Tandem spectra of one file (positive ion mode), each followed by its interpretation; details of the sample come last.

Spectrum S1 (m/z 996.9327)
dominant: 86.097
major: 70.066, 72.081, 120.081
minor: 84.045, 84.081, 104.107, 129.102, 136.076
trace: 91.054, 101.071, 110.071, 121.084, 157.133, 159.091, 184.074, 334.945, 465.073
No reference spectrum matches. No formula scored well. By mass alone: 136.076 C8H10NO+, 120.081 C8H10N+, 110.071 C5H8N3+, 104.107 C5H14NO+, 101.071 C4H9N2O+, 91.054 C7H7+, 86.097 C5H12N+, 84.081 C5H10N+, 84.045 C4H6NO+, 72.081 C4H10N+, 70.066 C4H8N+. It comes off at 6.0 min.

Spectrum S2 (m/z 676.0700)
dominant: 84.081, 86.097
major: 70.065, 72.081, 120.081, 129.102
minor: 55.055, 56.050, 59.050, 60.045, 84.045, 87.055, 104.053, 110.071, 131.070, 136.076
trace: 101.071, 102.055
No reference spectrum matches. No formula scored well. By mass alone: 136.076 C8H10NO+, 131.070 C6H11O3+, 129.102 C6H13N2O+, 120.081 C8H10N+, 110.071 C5H8N3+, 102.055 C4H8NO2+, 101.071 C4H9N2O+, 87.055 C3H7N2O+, 86.097 C5H12N+, 84.081 C5H10N+, 84.045 C4H6NO+, 72.081 C4H10N+, 70.065 C4H8N+, 60.045 C2H6NO+, 59.050 C3H7O+, 56.050 C3H6N+, 55.055 C4H7+. It comes off at 4.5 min.

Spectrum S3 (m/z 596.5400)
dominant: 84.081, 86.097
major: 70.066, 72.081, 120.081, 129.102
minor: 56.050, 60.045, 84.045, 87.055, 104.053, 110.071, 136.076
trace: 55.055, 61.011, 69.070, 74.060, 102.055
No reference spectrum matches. Tentative formulas, best first: C40H70NO2+ (score 0.71, explains 75%). If C40H70NO2+: peaks explained: 136.076 C8H10NO+, 120.081 C8H10N+, 102.055 C4H8NO2+, 86.097 C5H12N+, 84.081 C5H10N+, 84.045 C4H6NO+, 74.060 C3H8NO+, 72.081 C4H10N+, 70.066 C4H8N+, 69.070 C5H9+, 60.045 C2H6NO+, 56.050 C3H6N+, 55.055 C4H7+. It comes off at 4.4 min.

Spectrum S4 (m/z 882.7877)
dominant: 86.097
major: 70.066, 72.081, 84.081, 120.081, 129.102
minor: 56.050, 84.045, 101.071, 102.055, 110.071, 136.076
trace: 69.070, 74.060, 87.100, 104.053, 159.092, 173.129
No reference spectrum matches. No formula scored well. By mass alone: 136.076 C8H10NO+, 129.102 C6H13N2O+, 120.081 C8H10N+, 110.071 C5H8N3+, 102.055 C4H8NO2+, 101.071 C4H9N2O+, 86.097 C5H12N+, 84.081 C5H10N+, 84.045 C4H6NO+, 74.060 C3H8NO+, 72.081 C4H10N+, 70.066 C4H8N+, 69.070 C5H9+, 56.050 C3H6N+. It comes off at 4.9 min.

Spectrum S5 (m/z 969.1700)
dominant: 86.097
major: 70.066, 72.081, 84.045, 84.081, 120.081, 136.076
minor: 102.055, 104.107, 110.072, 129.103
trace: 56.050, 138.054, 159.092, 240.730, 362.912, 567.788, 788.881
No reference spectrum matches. No formula scored well. By mass alone: 159.092 C10H11N2+, 136.076 C8H10NO+, 129.103 C6H13N2O+, 120.081 C8H10N+, 104.107 C5H14NO+, 102.055 C4H8NO2+, 86.097 C5H12N+, 84.081 C5H10N+, 84.045 C4H6NO+, 72.081 C4H10N+, 70.066 C4H8N+, 56.050 C3H6N+. It comes off at 5.7 min.

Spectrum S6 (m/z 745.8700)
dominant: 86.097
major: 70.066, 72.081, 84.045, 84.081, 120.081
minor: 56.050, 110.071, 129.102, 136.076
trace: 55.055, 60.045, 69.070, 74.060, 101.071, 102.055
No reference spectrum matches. No formula scored well. By mass alone: 136.076 C8H10NO+, 129.102 C6H13N2O+, 120.081 C8H10N+, 110.071 C5H8N3+, 102.055 C4H8NO2+, 86.097 C5H12N+, 84.081 C5H10N+, 84.045 C4H6NO+, 74.060 C3H8NO+, 72.081 C4H10N+, 70.066 C4H8N+, 69.070 C5H9+, 56.050 C3H6N+, 55.055 C4H7+. It comes off at 5.0 min.

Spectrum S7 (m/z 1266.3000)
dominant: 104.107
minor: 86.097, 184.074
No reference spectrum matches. No formula scored well. By mass alone: 104.107 C5H14NO+, 86.097 C5H12N+. It comes off at 6.2 min.

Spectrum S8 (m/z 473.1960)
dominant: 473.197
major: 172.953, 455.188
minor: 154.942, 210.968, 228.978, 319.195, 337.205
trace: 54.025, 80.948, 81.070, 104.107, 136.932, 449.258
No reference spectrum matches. No formula scored well. By mass alone: 104.107 C5H14NO+, 81.070 C6H9+. It comes off at 6.0 min.

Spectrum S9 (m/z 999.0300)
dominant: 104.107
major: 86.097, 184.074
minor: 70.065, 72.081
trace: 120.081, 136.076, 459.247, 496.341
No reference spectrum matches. No formula scored well. By mass alone: 120.081 C8H10N+, 104.107 C5H14NO+, 86.097 C5H12N+, 72.081 C4H10N+, 70.065 C4H8N+. It comes off at 6.2 min.

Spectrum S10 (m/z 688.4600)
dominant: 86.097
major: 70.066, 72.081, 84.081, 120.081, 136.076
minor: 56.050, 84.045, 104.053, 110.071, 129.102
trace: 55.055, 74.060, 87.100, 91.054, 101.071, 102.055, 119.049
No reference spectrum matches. No formula scored well. By mass alone: 136.076 C8H10NO+, 129.102 C6H13N2O+, 120.081 C8H10N+, 110.071 C5H8N3+, 91.054 C7H7+, 86.097 C5H12N+, 84.081 C5H10N+, 84.045 C4H6NO+, 74.060 C3H8NO+, 72.081 C4H10N+, 70.066 C4H8N+, 56.050 C3H6N+, 55.055 C4H7+. It comes off at 4.8 min.

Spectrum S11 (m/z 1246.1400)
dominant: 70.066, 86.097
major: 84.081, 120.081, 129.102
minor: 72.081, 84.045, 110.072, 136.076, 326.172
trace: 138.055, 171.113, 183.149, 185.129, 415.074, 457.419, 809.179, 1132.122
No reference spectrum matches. No formula scored well. By mass alone: 171.113 C8H15N2O2+, 138.055 C7H8NO2+, 136.076 C8H10NO+, 129.102 C6H13N2O+, 120.081 C8H10N+, 86.097 C5H12N+, 84.081 C5H10N+, 84.045 C4H6NO+, 72.081 C4H10N+, 70.066 C4H8N+. It comes off at 5.5 min.

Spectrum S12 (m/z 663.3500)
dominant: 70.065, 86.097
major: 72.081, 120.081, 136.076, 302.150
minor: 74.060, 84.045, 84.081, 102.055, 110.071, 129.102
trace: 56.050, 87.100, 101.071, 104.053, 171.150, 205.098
Composition C35H47N6O7+; not identified further. Class: Polypeptides. A better scan would help confirm this. It comes off at 3.4 min.
Peaks: 56.050 = C3H6N+; 70.065 = C4H8N+; 72.081 = C4H10N+; 74.060 = C3H8NO+; 84.045 = C4H6NO+; 84.081 = C5H10N+; 86.097 = C5H12N+; 101.071 = C4H9N2O+; 102.055 = C4H8NO2+; 110.071 = C5H8N3+; 120.081 = C8H10N+; 129.102 = C6H13N2O+; 136.076 = C8H10NO+; 171.150 = C9H19N2O+; 205.098 = C11H13N2O2+; 302.150 = C16H20N3O3+

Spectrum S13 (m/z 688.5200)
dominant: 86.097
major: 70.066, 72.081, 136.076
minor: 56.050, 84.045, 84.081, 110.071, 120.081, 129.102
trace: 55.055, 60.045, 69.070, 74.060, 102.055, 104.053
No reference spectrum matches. No formula scored well. By mass alone: 136.076 C8H10NO+, 129.102 C6H13N2O+, 120.081 C8H10N+, 110.071 C5H8N3+, 102.055 C4H8NO2+, 86.097 C5H12N+, 84.081 C5H10N+, 84.045 C4H6NO+, 74.060 C3H8NO+, 72.081 C4H10N+, 70.066 C4H8N+, 69.070 C5H9+, 60.045 C2H6NO+, 56.050 C3H6N+, 55.055 C4H7+. It comes off at 4.8 min.

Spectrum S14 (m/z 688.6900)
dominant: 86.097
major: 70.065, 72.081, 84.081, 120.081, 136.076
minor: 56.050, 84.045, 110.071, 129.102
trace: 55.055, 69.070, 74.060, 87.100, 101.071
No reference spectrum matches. No formula scored well. By mass alone: 136.076 C8H10NO+, 129.102 C6H13N2O+, 120.081 C8H10N+, 110.071 C5H8N3+, 101.071 C4H9N2O+, 86.097 C5H12N+, 84.081 C5H10N+, 84.045 C4H6NO+, 74.060 C3H8NO+, 72.081 C4H10N+, 70.065 C4H8N+, 69.070 C5H9+, 56.050 C3H6N+, 55.055 C4H7+. It comes off at 4.8 min.

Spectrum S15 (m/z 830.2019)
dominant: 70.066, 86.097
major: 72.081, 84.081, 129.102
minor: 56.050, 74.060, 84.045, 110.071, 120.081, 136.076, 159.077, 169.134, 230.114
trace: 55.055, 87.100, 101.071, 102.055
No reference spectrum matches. No formula scored well. By mass alone: 169.134 C9H17N2O+, 159.077 C6H11N2O3+, 136.076 C8H10NO+, 129.102 C6H13N2O+, 120.081 C8H10N+, 110.071 C5H8N3+, 102.055 C4H8NO2+, 101.071 C4H9N2O+, 86.097 C5H12N+, 84.081 C5H10N+, 84.045 C4H6NO+, 74.060 C3H8NO+, 72.081 C4H10N+, 70.066 C4H8N+, 56.050 C3H6N+, 55.055 C4H7+. It comes off at 4.6 min.

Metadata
Species: Mus musculus
MS platform: Q Exactive
Extract: methanol-water (1:1)
Material: colon
Method: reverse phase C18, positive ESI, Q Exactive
Data set: ABX 3D Mouse Plates 1-16
Tags: 3DMouse
